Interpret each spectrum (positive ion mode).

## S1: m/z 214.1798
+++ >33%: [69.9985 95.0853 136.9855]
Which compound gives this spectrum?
The ion is C12H24NO2+. It comes off at 50 s. Energy setting: 50.

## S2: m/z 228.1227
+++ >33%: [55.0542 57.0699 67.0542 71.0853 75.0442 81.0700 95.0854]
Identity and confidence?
Ion C11H18NO4+, likely [M+NH4]+ of C11H14O4; structure open. The spectrum may be mixed. It comes off at 55 s. Energy setting: 50.

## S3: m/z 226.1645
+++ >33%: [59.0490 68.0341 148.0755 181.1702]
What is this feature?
The ion is C9H24NO5+. Another ion of the same compound would help confirm this. Some main peaks are unassigned, so the spectrum may be mixed. The spectrum may be mixed. It comes off at 57 s. Energy setting: 50.

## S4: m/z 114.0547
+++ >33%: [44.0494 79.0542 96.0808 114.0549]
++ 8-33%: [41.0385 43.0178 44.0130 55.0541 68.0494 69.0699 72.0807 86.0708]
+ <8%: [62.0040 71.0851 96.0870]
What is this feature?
Tentative composition C5H8NO2+. Another ion of the same compound would help confirm this. The spectrum may be mixed. It comes off at 65 s. Energy setting: 50.

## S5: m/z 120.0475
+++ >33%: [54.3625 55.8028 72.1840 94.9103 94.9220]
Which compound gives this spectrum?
Tentative composition C4H10NOS+. Another ion of the same compound would help confirm this. Some main peaks are unassigned, so the spectrum may be mixed. It comes off at 77 s. Energy setting: 50.

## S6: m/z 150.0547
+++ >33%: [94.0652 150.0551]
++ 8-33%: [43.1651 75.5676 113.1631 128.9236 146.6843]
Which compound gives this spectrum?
The ion is C8H8NO2+. A better scan would help confirm this. Some main peaks are unassigned, so the spectrum may be mixed. It comes off at 90 s. Energy setting: 50.

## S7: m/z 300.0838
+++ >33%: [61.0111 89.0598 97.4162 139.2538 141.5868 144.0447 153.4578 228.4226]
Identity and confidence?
The ion is C11H15N4O4S+. The selected precursor is its M+1 isotope peak. The spectrum may be mixed. It comes off at 103 s. Energy setting: 50.

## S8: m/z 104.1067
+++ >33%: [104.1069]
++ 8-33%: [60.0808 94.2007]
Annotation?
The ion is C5H14NO+. May be an in-source fragment. It comes off at 116 s. Energy setting: 50.

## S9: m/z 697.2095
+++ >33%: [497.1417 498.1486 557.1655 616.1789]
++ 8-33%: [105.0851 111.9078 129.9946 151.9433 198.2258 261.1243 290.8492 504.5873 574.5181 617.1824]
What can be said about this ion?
Formula candidates: C33H38NaO15+ 0.21. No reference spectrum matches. It comes off at 196 s. Energy setting: 50.

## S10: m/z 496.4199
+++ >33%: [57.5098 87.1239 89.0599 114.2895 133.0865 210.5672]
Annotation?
Tentative composition C26H58NO7+. Some main peaks are unassigned, so the spectrum may be mixed. It comes off at 220 s. Energy setting: 50.

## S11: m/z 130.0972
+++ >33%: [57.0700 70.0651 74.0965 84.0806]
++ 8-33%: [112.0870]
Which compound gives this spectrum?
Ion C5H12N3O+, likely [M+H]+ of C5H11N3O; structure open. The spectrum may be mixed. It comes off at 224 s. Energy setting: 50.

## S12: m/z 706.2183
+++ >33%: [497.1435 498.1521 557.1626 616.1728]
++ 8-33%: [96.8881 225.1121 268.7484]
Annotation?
Formula candidates: C40H37NO9P+ 0.09. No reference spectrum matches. It comes off at 321 s. Energy setting: 50.

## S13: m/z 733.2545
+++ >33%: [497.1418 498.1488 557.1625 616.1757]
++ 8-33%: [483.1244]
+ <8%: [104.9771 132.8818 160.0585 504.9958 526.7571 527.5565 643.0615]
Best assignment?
Formula candidates: C43H39F2N2O5S+ 0.14. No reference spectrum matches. It comes off at 352 s. Energy setting: 50.

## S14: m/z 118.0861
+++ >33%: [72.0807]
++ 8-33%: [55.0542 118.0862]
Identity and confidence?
Precursor loses CH2O2 to 72.0807. The ion is C5H12NO2+. Class: Carboxylic acids and derivatives. It comes off at 408 s. Energy setting: 50.

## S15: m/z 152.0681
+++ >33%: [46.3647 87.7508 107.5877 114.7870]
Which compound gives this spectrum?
The ion is C6H11NNaO2+. Another ion of the same compound would help confirm this. Some main peaks are unassigned, so the spectrum may be mixed. It comes off at 412 s. Energy setting: 50.

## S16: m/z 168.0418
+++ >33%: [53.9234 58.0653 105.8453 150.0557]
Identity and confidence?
The ion is C6H11KNO2+. Another ion of the same compound would help confirm this. The spectrum may be mixed. It comes off at 416 s. Energy setting: 50.

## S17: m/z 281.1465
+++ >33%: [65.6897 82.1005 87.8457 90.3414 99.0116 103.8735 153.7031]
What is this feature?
Tentative composition C12H22N2NaO4+. Another ion of the same compound would help confirm this. Some main peaks are unassigned, so the spectrum may be mixed. It comes off at 416 s. Energy setting: 50.

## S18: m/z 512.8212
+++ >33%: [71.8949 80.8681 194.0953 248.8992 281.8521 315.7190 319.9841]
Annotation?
Reads as inorganic or metal-containing ion. It comes off at 427 s. Energy setting: 50.

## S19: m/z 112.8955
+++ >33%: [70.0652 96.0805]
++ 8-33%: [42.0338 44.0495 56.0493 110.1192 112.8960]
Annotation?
No formula scored well. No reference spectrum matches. The spectrum may be mixed. It comes off at 449 s. Energy setting: 50.

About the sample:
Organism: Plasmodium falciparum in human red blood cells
Acquired on: Thermo Orbitrap Exploris 240
Material: red blood cells
Strain: PfD7-GFP
Health: infected
Treatment: vehicle (DMSO)
Time: 12 h
Sample: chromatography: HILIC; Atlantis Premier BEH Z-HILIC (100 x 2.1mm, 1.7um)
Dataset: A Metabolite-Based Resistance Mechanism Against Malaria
